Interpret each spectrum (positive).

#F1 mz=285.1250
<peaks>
253.099; 1000 <C14H18ClO2+ (CH4O lost)>
225.104; 506 <C13H18ClO+ (C2H4O2 lost)>
217.122; 261 <C14H17O2+ (CH5ClO lost)>
207.094; 64 <C13H16Cl+ (C2H6O3 lost)>
199.112; 59 <C14H15O+ (CH7ClO2 lost)>
189.127; 162 <C13H17O+ (C2H5ClO2 lost)>
175.112; 102 <C12H15O+>
175.076; 55
171.117; 332 <C13H15+>
157.101; 51 <C12H13+>
147.117; 75 <C11H15+>
147.080; 51 <C10H11O+>
143.086; 84 <C11H11+>
131.086; 51
129.070; 83 <C10H9+>
119.086; 66 <C9H11+>
117.070; 50 <C9H9+>
105.070; 61 <C8H9+>
</peaks>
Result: Ion formula probably C15H22ClO3+. (p = 0.64). RT 9.5 min.

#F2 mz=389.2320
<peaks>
389.232; 1000 <C23H33O5+ (precursor)>
161.096; 383 <C11H13O+>
147.081; 312 <C10H11O+>
145.101; 339
135.081; 351
133.101; 420
131.085; 344
121.101; 332
119.086; 431 <C9H11+>
109.102; 309 <C8H13+>
109.065; 396 <C7H9O+>
107.086; 459 <C8H11+>
105.070; 512 <C8H9+>
95.086; 480 <C7H11+>
93.070; 513 <C7H9+>
91.055; 347 <C7H7+>
81.070; 429 <C6H9+>
79.055; 303 <C6H7+>
</peaks>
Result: The ion is C23H33O5+. A better scan would help confirm this. (p = 0.97). RT 9.6 min.

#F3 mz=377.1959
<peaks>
377.195; 748 <C21H29O6+ (precursor)>
345.169; 1000 <C20H25O5+ (CH4O lost)>
327.160; 288 <C20H23O4+ (CH6O2 lost)>
303.159; 828 <C18H23O4+ (C3H6O2 lost)>
299.164; 275 <C19H23O3+ (C2H6O3 lost)>
285.149; 309 <C18H21O3+ (C3H8O3 lost)>
133.101; 307
123.081; 284 <C8H11O+>
121.101; 287
121.065; 284 <C8H9O+>
119.086; 368 <C9H11+>
109.102; 294 <C8H13+>
109.065; 402 <C7H9O+>
107.086; 348 <C8H11+>
105.070; 325 <C8H9+>
95.086; 339 <C7H11+>
93.070; 349 <C7H9+>
81.070; 414 <C6H9+>
</peaks>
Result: C21H29O6+; most likely C21H28O6 as [M+H]+. No structure assigned. (p = 0.83). RT 9.5 min.

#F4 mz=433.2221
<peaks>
181.086; 915 <C10H13O3+>
161.096; 93 <C11H13O+>
159.117; 87 <C12H15+>
145.101; 100
133.101; 115
121.101; 101
121.065; 1000 <C8H9O+>
119.086; 118 <C9H11+>
109.102; 88 <C8H13+>
109.065; 109 <C7H9O+>
107.086; 127 <C8H11+>
105.070; 106 <C8H9+>
95.086; 132 <C7H11+>
95.050; 95 <C6H7O+>
93.070; 132 <C7H9+>
91.055; 109 <C7H7+>
81.071; 113 <C6H9+>
79.055; 92 <C6H7+>
</peaks>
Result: Ion formula probably C24H33O7+. (p = 0.86). RT 9.5 min.

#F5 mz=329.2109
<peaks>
329.211; 157 <C21H29O3+ (precursor)>
311.164; 150
297.185; 97 <C20H25O2+ (CH4O lost)>
269.154; 96 <C18H21O2+ (C3H8O lost)>
268.263; 1000
149.096; 101 <C10H13O+>
145.101; 117
133.101; 98
131.086; 112
121.101; 119
119.086; 118 <C9H11+>
109.101; 95 <C8H13+>
109.065; 106 <C7H9O+>
107.086; 116 <C8H11+>
105.070; 114 <C8H9+>
95.086; 145 <C7H11+>
93.070; 126 <C7H9+>
81.070; 130 <C6H9+>
</peaks>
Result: C21H29O3+; most likely C21H28O3 as [M+H]+. No structure assigned. (p = 0.81). RT 9.7 min.

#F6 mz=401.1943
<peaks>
401.192; 1000 <C21H30NaO6+ (precursor)>
383.206; 161
357.204; 231 <C20H30NaO4+ (CO2 lost)>
155.085; 44 <C12H11+>
149.096; 63 <C10H13O+>
147.081; 43 <C10H11O+>
145.101; 52
135.081; 49
131.086; 65
121.101; 46
119.086; 52 <C9H11+>
109.065; 72 <C7H9O+>
107.086; 65 <C8H11+>
105.070; 60 <C8H9+>
95.086; 43 <C7H11+>
93.070; 54 <C7H9+>
91.055; 101 <C7H7+>
81.071; 51 <C6H9+>
</peaks>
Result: C21H30NaO6+; most likely C21H30O6 as [M+Na]+. No structure assigned. (p = 0.79). RT 9.6 min.

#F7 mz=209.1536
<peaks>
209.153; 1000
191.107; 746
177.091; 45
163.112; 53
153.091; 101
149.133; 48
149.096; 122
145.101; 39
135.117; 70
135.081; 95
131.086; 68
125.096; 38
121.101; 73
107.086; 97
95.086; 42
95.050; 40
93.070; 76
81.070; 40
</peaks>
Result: The ion is C13H21O2+. RT 9.5 min.

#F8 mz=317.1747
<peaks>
317.174; 1000 <C19H25O4+ (precursor)>
299.200; 422
299.164; 300 <C19H23O3+ (H2O lost)>
285.149; 319 <C18H21O3+ (CH4O lost)>
257.154; 355 <C17H21O2+ (C2H4O2 lost)>
145.101; 305
135.080; 279
133.101; 346
131.086; 301
121.101; 312
119.086; 396 <C9H11+>
109.102; 323 <C8H13+>
109.065; 290 <C7H9O+>
107.086; 379 <C8H11+>
105.070; 304 <C8H9+>
95.086; 361 <C7H11+>
93.070; 325 <C7H9+>
81.070; 405 <C6H9+>
</peaks>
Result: The ion is C19H25O4+. (p = 1.00). RT 9.7 min.

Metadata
Source given for the study: environmental samples
Mass spectrometer: Q Exactive
Material: seawater dissolved organic matter
Method: IODA acquisition, positive mode
Project: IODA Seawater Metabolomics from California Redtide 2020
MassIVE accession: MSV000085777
